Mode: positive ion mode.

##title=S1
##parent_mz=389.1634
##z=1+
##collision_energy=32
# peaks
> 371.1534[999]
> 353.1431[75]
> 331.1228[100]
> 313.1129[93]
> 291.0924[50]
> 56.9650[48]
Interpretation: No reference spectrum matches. Formula candidates: C19H25N4O3S+ (91% of fragment height). Precursor loses H2O to 371.1534. The spectrum may be mixed. Retention 10.6 min.

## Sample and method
Mass spectrometer: Thermo Q Exactive HF-X Orbitrap
Run type: pooled QC
Run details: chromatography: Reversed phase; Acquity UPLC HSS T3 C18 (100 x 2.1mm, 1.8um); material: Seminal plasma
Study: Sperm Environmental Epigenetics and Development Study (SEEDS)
